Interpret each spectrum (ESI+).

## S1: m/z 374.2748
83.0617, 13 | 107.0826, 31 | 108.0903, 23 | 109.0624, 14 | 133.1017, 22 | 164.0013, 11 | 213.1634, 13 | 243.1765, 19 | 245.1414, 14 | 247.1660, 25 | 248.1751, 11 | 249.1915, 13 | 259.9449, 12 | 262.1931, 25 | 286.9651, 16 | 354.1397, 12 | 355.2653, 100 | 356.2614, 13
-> Fragments with one fitting formula: 133.1017 C10H13+, 83.0617 C4H7N2+. Formula: undetermined. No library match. It comes off at 244 s.

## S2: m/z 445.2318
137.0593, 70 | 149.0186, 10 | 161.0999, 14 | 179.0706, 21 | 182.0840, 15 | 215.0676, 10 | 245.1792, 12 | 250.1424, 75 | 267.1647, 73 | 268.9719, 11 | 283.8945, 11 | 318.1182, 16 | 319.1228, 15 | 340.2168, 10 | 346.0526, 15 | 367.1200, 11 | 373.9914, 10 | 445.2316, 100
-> Tentative composition C24H33N2O6+. A better scan would help confirm this. It comes off at 188 s.

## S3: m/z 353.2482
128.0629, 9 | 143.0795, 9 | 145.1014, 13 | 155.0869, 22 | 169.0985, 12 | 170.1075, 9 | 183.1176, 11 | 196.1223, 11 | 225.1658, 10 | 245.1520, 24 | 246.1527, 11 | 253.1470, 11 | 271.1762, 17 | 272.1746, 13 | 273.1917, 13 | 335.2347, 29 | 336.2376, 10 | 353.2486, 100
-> Ion formula C24H33O2+; adduct and structure open. It comes off at 254 s.

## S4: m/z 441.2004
136.0737, 7 | 145.0303, 34 | 177.0547, 100 "C10H9O3+" | 178.0640, 10 "C13H8N+" | 248.1271, 10 "C14H18NO3+" | 251.1395, 6 "C13H19N2O3+" | 252.2238, 7 | 265.1541, 43 "C14H21N2O3+" | 266.1631, 9 | 277.9329, 7 | 291.1094, 7 | 291.1342, 12 "C15H19N2O4+" | 293.0150, 7 | 386.9147, 7 | 419.1539, 8 | 430.0467, 8 | 432.1614, 7 | 441.2014, 39 "C24H29N2O6+ (precursor)"
-> [M+H]+ of C24H28N2O6; probably Diferuloyl putrescine, COc1cc(C=CC(=O)NCCCCNC(=O)C=Cc2ccc(O)c(OC)c2)ccc1O or a near isomer. Class: Cinnamic acids and derivatives. (p = 0.74). It comes off at 209 s.
Possible structures for C24H28N2O6 [M+H]+ (probability): Diferuloyl putrescine, COc1cc(C=CC(=O)NCCCCNC(=O)C=Cc2ccc(O)c(OC)c2)ccc1O 0.44; COc1ccc(C=CC(=O)NCCCCNC(=O)C=Cc2ccc(OC)c(O)c2)cc1O 0.08; none of these 0.48

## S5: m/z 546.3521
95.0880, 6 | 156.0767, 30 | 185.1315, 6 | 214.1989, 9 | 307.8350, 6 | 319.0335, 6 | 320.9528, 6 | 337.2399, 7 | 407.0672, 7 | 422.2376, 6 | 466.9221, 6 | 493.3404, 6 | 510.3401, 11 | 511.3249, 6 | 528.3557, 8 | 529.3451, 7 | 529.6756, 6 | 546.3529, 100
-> Ion formula C30H48N3O6+; adduct and structure open. A better scan would help confirm this. It comes off at 223 s.

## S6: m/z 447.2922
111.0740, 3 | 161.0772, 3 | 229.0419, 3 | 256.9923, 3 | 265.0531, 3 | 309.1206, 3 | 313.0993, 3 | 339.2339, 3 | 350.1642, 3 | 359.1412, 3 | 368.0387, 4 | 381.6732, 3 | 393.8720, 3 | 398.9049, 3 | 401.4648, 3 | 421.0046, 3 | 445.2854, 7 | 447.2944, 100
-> Tentative composition C21H44NaO8+. Another ion of the same compound would help confirm this. It comes off at 234 s.

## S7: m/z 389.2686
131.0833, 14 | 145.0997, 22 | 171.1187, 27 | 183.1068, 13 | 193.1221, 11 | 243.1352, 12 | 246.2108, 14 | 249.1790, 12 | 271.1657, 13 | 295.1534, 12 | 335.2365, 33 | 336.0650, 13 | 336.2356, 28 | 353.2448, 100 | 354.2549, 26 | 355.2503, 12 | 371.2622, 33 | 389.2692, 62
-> Ion formula C24H37O4+; adduct and structure open. It comes off at 255 s.

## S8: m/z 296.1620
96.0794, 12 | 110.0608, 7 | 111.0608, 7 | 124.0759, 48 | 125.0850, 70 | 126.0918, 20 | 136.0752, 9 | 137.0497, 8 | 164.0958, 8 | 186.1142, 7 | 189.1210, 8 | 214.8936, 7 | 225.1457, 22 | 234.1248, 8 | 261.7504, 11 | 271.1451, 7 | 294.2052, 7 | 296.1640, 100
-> Tentative composition C19H22NO2+. A better scan would help confirm this. It comes off at 216 s.

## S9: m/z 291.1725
125.0848, 10 | 133.9673, 6 | 141.0708, 7 "C11H9+" | 166.0853, 100 "C9H12NO2+" | 167.0863, 17 | 172.9541, 6 | 173.1616, 7 | 203.0089, 7 | 204.0833, 6 | 220.0283, 9 | 221.0180, 10 | 225.0813, 8 | 239.1313, 6 | 242.9219, 7 | 246.0553, 9 | 266.9046, 8 | 273.1569, 6 | 282.2072, 9
-> Tentative composition C16H23N2O3+. A better scan would help confirm this. (p = 0.71). It comes off at 211 s.

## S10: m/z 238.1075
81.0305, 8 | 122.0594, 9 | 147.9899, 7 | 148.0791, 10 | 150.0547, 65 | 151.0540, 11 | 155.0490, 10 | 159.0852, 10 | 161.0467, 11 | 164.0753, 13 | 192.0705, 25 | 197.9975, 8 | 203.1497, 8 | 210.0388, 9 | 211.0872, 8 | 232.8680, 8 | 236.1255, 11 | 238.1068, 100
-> Ion C12H16NO4+, likely [M+H]+ of C12H15NO4; structure open. It comes off at 211 s.

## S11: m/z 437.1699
187.1056, 10 | 249.1125, 14 "C14H17O4+" | 263.0750, 10 | 291.9586, 10 | 306.0505, 20 | 307.0825, 11 | 319.0717, 11 "C18H11N2O4+" | 322.0932, 9 | 349.0776, 15 | 359.7791, 14 | 364.7133, 11 | 366.1019, 23 | 378.0996, 88 "C21H16NO6+" | 379.0983, 16 | 417.0306, 10 | 420.1425, 51 "C24H22NO6+" | 421.1514, 13 | 437.1699, 100 "C24H25N2O6+ (precursor)"
-> Tentative composition C24H25N2O6+. A better scan would help confirm this. (p = 0.66). It comes off at 190 s.

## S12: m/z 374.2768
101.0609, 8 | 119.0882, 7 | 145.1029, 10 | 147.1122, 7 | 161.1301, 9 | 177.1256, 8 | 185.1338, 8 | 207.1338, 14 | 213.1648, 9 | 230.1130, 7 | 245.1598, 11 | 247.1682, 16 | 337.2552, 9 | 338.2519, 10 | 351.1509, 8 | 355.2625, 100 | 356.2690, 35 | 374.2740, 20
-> Fragments with one fitting formula: 147.1122 C6H15N2O2+, 101.0609 C5H9O2+. Formula: undetermined. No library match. It comes off at 220 s.

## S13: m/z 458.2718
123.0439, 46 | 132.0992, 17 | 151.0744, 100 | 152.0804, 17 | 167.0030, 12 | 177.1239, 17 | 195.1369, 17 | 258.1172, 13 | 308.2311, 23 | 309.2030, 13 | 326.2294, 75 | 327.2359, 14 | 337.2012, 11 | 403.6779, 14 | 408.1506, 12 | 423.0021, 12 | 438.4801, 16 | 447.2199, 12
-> Precursor loses C5H8O4 to 326.2294. Formula: undetermined. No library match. It comes off at 230 s.

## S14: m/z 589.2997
164.0705, 4 | 209.1100, 3 | 211.1235, 5 "C14H15N2+" | 212.1231, 5 "C6H18N3O5+" | 225.1373, 3 | 270.1328, 3 | 333.1786, 5 | 343.0873, 3 | 343.1673, 100 | 344.1716, 21 | 346.1914, 7 "C22H24N3O+" | 349.2103, 4 | 406.2085, 5 | 464.2191, 9 | 465.2268, 8 "C28H33O6+" | 466.2325, 16 "C26H32N3O5+" | 467.2529, 6 "C27H35N2O5+" | 589.3020, 32
-> Ion C33H41N4O6+, likely [M+H]+ of C33H40N4O6; structure open. Class: Tetrapyrroles and derivatives. (p = 0.74). It comes off at 242 s.
Possible structures for C33H40N4O6 [M+H]+ (probability): C=CC1=C(C)C(CC2=NC(=Cc3[nH]c(CC4NC(=O)C(C)=C4CC)c(C)c3CCC(=O)O)C(CCC(=O)O)=C2C)NC1=O 0.43; C=CC1=C(C)C(=O)NC1CC1=NC(=Cc2[nH]c(CC3NC(=O)C(CC)=C3C)c(C)c2CCC(=O)O)C(CCC(=O)O)=C1C 0.06; none of these 0.51

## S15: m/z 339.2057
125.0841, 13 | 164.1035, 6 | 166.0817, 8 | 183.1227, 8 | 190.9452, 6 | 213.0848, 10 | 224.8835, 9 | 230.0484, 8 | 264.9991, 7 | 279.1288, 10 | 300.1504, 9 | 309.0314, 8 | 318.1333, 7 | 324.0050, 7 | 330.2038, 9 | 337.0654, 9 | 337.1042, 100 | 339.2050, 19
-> Tentative composition C21H27N2O2+. A better scan would help confirm this. It comes off at 203 s.

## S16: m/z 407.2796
159.1218, 7 | 185.1292, 5 | 211.1467, 5 "C16H19+" | 213.1645, 17 "C16H21+" | 225.1625, 7 | 243.1375, 24 | 245.1548, 6 "C16H21O2+" | 307.2408, 17 "C23H31+" | 308.2487, 7 | 335.2396, 18 "C24H31O+" | 336.2383, 9 | 353.2491, 100 "C24H33O2+" | 354.2511, 42 | 371.2607, 43 "C24H35O3+" | 372.2621, 17 | 389.2676, 78 "C24H37O4+" | 390.2737, 15 | 407.2776, 22 "C24H39O5+ (precursor)"
-> Tentatively 3-alpha-7-beta-12-keto, CC(CCC(=O)O)C1CCC2C3C(O)CC4CC(O)CCC4(C)C3CC(=O)C12C (C24H38O5, [M+H]+). Class: Steroids and steroid derivatives. (p = 0.56). It comes off at 256 s.
Possible structures for C24H38O5 [M+H]+ (probability): 3-alpha-7-beta-12-keto, CC(CCC(=O)O)C1CCC2C3C(O)CC4CC(O)CCC4(C)C3CC(=O)C12C 0.56; 3alpha,12beta-Dihydroxy-11-oxo-5beta-cholan-24-oic Acid, CC(CCC(=O)O)C1CCC2C3CCC4CC(O)CCC4(C)C3C(=O)C(O)C12C 0.05; CC(CCC(=O)O)C1CC(=O)C2C3CCC4CC(O)CCC4(C)C3CC(O)C12C 0.04; none of these 0.35

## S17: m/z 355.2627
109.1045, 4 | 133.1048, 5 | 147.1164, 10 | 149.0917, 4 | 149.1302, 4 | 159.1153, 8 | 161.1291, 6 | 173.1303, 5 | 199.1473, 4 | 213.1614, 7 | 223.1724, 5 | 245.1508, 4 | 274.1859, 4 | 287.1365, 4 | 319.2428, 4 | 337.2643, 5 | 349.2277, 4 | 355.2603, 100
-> Tentative composition C24H35O2+. May be an in-source fragment. It comes off at 235 s.

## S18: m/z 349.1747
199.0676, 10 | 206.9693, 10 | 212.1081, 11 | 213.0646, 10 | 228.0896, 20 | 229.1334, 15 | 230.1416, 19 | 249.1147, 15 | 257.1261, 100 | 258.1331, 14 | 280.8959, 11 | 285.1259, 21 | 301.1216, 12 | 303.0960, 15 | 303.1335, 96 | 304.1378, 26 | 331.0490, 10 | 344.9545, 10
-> Precursor loses C2H6O to 303.1335. Formula: undetermined. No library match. It comes off at 209 s.

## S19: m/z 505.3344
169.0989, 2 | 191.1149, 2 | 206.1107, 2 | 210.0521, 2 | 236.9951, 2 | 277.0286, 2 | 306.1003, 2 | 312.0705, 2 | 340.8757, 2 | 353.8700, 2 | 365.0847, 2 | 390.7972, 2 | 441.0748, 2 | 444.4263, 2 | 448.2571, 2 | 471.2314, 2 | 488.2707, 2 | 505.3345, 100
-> Ion formula C24H50NaO9+; adduct and structure open. Another ion of the same compound would help confirm this. It comes off at 255 s.

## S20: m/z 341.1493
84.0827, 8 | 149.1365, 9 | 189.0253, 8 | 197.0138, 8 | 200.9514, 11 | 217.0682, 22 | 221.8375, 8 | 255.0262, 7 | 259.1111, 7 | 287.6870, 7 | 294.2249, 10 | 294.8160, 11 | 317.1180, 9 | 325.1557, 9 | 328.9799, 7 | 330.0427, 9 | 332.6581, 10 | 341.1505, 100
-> Tentative composition C17H22N2NaO4+. A better scan would help confirm this. It comes off at 193 s.

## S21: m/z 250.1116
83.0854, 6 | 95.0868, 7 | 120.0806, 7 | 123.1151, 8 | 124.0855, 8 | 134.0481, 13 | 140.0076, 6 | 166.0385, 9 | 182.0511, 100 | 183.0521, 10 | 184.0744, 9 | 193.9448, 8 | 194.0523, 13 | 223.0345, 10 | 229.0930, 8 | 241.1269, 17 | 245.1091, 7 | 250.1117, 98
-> Ion formula C11H16N5S+; adduct and structure open. A better scan would help confirm this. It comes off at 232 s.

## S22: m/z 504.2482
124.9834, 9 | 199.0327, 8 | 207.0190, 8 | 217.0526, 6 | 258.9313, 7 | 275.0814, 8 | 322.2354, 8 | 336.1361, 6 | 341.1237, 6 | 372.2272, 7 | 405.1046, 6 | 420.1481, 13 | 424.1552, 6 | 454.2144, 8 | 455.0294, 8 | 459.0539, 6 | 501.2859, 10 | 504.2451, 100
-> Tentative composition C27H35N3NaO5+. Another ion of the same compound would help confirm this. It comes off at 192 s.

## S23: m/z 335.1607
150.0629, 9 | 174.0752, 8 "C7H12NO4+" | 200.0971, 10 | 212.1135, 9 | 213.1056, 9 | 214.1238, 8 "C14H16NO+" | 215.1155, 8 | 229.1015, 10 | 229.1301, 14 | 241.0937, 14 | 242.1069, 12 | 257.1281, 100 "C15H17N2O2+" | 283.1088, 8 "C16H15N2O3+" | 285.1192, 12 | 301.1222, 8 | 303.1342, 76 "C16H19N2O4+" | 304.1357, 10 | 331.2097, 9
-> Ion C17H23N2O5+, likely [M+H]+ of C17H22N2O5; structure open. (p = 0.80). It comes off at 195 s.

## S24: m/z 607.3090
99.9866, 12 | 148.0750, 18 "C9H10NO+" | 166.0855, 100 "C9H12NO2+" | 167.0879, 13 | 181.1259, 10 | 244.7423, 11 | 273.1667, 15 | 285.1302, 16 | 287.1394, 10 "C16H19N2O3+" | 291.1729, 76 | 299.1404, 17 "C17H19N2O3+" | 452.2173, 15 "C25H30N3O5+" | 480.2130, 29 "C26H30N3O6+" | 481.2200, 24 "C28H33O7+" | 482.2324, 17 | 483.9901, 13 | 587.2936, 18 | 607.3166, 80 "C33H43N4O7+ (precursor)"
-> Tentative composition C33H43N4O7+. A better scan would help confirm this. (p = 0.74). It comes off at 249 s.

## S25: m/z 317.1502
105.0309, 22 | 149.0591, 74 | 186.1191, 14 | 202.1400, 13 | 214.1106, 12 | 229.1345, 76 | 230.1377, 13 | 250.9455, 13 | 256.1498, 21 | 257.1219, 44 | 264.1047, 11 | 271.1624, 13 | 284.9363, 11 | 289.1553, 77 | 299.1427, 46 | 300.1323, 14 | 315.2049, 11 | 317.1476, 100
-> Ion C17H21N2O4+, likely [M+H]+ of C17H20N2O4; structure open. It comes off at 233 s.

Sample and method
Sample origin: Homo sapiens
MS platform: impact
Study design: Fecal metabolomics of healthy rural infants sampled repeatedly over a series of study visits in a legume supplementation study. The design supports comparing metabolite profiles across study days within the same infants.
Sample: clinical group: healthy; extract: ethanol-water (9:1); time: day 12; method: C18 reverse phase, ESI positive, Maxis Impact HD; material: feces
Data set: Malawi Legume Study
Repository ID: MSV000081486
